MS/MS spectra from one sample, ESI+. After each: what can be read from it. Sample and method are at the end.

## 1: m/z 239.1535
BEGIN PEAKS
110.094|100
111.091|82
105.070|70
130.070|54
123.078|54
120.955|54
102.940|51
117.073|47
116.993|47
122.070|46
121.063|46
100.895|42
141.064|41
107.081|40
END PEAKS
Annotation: Low-mass fragments fit 111.091 C6H11N2+, 107.081 C3H11N2O2+, 105.070 C8H9+. Retention time: 28.6 min.

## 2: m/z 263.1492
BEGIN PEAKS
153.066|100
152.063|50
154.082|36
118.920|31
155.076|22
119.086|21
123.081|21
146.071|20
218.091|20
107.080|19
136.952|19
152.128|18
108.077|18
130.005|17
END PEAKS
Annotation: Precursor loses C2H7N to 218.091. Low-mass fragments fit 153.066 C7H9N2O2+, 146.071 C8H8N3+. Retention time: 28.5 min.

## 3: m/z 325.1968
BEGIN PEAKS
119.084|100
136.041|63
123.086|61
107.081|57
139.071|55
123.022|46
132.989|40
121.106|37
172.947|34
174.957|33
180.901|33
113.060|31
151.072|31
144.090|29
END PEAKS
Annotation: Low-mass fragments fit 113.060 C6H9O2+. Retention time: 28.9 min.

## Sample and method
Listed for the study as a whole: rat, mouse
Instrument: 6530 QTOF/MS
Preparation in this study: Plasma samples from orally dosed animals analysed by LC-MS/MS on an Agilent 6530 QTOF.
Sample metadata: material: plasma; time: 1 h
Project: sildenafil oral dosing in vivo data at rat, mouse
Tags: sildenafil, in vivo, oral dosing, rat, mouse
